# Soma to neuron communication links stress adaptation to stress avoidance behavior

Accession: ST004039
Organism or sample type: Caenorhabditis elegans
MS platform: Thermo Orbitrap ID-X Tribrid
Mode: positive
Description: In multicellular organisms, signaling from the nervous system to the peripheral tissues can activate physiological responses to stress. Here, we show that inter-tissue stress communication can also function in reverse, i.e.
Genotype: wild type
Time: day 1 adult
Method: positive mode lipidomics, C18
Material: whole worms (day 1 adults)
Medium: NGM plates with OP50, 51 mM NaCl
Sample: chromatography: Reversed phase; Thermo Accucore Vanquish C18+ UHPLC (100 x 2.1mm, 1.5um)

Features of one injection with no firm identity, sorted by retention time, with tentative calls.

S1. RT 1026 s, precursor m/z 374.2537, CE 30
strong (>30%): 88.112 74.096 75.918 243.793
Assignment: Tentative composition C19H36NO6+. This scan alone may not settle the call. Estimated probability 0.86. The spectrum may be mixed.
Fragment ions: 88.112: C5H14N+; 74.096: C4H12N+

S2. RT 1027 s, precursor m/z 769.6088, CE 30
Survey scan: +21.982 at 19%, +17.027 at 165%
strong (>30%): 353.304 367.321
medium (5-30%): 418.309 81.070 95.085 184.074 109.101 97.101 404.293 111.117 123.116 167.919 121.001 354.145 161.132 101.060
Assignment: Fragments with one fitting formula: 161.132 C12H17+, 109.101 C8H13+, 101.060 C5H9O2+, 97.101 C7H13+, 95.085 C7H11+, 81.070 C6H9+.

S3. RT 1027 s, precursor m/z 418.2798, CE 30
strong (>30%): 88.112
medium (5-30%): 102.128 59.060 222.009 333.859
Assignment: Fragments with one fitting formula: 88.112 C5H14N+, 59.060 C2H7N2+. The spectrum may be mixed.

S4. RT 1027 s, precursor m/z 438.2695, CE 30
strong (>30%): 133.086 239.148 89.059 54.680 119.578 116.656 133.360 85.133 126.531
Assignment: Tentative composition C20H40NO9+. The call may need more than this one scan. Estimated probability 0.77. The spectrum may be mixed.
Fragment ions: 239.148: C10H23O6+; 133.086: C6H13O3+; 89.059: C4H9O2+

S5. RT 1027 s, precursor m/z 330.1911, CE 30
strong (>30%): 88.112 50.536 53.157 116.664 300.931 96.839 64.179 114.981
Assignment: Tentative composition C16H28NO6+. This scan alone may not settle the call. Much of the strong signal is not assigned to this ion. The spectrum may be mixed.

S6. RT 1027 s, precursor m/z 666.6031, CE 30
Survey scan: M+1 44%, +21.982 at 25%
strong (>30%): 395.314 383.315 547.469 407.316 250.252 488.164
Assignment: Tentative composition C41H80NO5+. Estimated probability 0.69.
Fragment ions: 395.314: C24H43O4+; 383.315: C23H43O4+; 250.252: C17H32N+

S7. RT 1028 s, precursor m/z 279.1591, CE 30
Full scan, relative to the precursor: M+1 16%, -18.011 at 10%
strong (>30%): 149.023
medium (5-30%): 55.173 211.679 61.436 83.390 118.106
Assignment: [M+H]+ of C16H22O4; a weak lead is Dibutyl phthalate, CCCCOC(=O)c1ccccc1C(=O)OCCCC or something close to it. Class: Benzene and substituted derivatives. This scan alone may not settle the call. Estimated probability 0.50.
Possible structures for C16H22O4 [M+H]+ (probability): 29% Dibutyl phthalate, CCCCOC(=O)c1ccccc1C(=O)OCCCC; 8% Diisobutyl phthalate, CC(C)COC(=O)c1ccccc1C(=O)OCC(C)C; 6% Octyl hydrogen phthalate, CCCCCCCCOC(=O)c1ccccc1C(=O)O; 57% none of these
Fragment ions: 149.023: C8H5O3+

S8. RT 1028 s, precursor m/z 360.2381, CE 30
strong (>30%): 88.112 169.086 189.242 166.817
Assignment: Tentative composition C18H34NO6+. Another ion of the same compound would help confirm this. Estimated probability 0.86. The spectrum may be mixed.
Fragment ions: 169.086: C9H13O3+; 88.112: C5H14N+

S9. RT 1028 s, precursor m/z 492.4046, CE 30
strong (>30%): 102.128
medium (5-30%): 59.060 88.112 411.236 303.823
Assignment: Tentative composition C30H54NO4+. Estimated probability 0.65. The spectrum may be mixed.
Fragment ions: 102.128: C6H16N+; 88.112: C5H14N+

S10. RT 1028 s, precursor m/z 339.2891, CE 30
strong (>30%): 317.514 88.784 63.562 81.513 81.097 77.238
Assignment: Ion formula C21H39O3+; adduct and structure open. This scan alone may not settle the call. Much of the strong signal is not assigned to this ion. The spectrum may be mixed.

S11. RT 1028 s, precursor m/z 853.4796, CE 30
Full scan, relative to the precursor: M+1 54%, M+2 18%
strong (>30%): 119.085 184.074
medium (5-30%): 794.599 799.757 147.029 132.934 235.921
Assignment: Fragments with one fitting formula: 147.029 C5H7O5+, 119.085 C9H11+.

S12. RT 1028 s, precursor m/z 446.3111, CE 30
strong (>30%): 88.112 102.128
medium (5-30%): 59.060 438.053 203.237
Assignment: Fragments with one fitting formula: 102.128 C6H16N+, 88.112 C5H14N+, 59.060 C2H7N2+. The spectrum may be mixed.

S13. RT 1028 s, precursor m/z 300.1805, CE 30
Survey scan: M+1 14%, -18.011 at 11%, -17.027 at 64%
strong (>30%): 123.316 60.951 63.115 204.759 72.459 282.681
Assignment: Tentative composition C15H26NO5+. Another ion of the same compound would help confirm this. Much of the strong signal is not assigned to this ion.

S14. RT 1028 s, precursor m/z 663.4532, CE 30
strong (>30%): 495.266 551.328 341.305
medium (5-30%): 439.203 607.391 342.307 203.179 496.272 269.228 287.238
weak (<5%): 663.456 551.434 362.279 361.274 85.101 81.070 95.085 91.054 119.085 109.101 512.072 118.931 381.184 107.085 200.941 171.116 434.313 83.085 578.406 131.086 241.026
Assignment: Likely Tris(2,4-di-tert-butylphenyl)phosphate, CC(C)(C)c1ccc(OP(=O)(Oc2ccc(C(C)(C)C)cc2C(C)(C)C)Oc2ccc(C(C)(C)C)cc2C(C)(C)C)c(C(C)(C)C)c1 (C42H63O4P, [M+H]+). Estimated probability 0.75. The spectrum may be mixed.
Possible structures for C42H63O4P [M+H]+ (probability): 75% Tris(2,4-di-tert-butylphenyl)phosphate, CC(C)(C)c1ccc(OP(=O)(Oc2ccc(C(C)(C)C)cc2C(C)(C)C)Oc2ccc(C(C)(C)C)cc2C(C)(C)C)c(C(C)(C)C)c1; 4% tris(3,5-ditert-butylphenyl) phosphate, CC(C)(C)c1cc(OP(=O)(Oc2cc(C(C)(C)C)cc(C(C)(C)C)c2)Oc2cc(C(C)(C)C)cc(C(C)(C)C)c2)cc(C(C)(C)C)c1; 21% none of these
Fragment ions: 663.456: C42H64O4P+ precursor; 607.391: C38H56O4P+ (loss of C4H8); 551.328: C34H48O4P+; 495.266: C30H40O4P+; 439.203: C26H32O4P+; 203.179: C15H23+

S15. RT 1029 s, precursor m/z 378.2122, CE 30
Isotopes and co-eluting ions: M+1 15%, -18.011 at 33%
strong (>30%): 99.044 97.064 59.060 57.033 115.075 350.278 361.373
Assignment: Tentative composition C17H32NO8+. This scan alone may not settle the call. Estimated probability 0.88.
Fragment ions: 115.075: C6H11O2+; 99.044: C5H7O2+; 97.064: C6H9O+; 57.033: C3H5O+

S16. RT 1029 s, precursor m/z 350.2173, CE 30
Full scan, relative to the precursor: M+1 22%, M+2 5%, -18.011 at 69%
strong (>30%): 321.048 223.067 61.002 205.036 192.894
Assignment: Tentative composition C16H32NO7+. Another ion of the same compound would help confirm this. Much of the strong signal is not assigned to this ion.
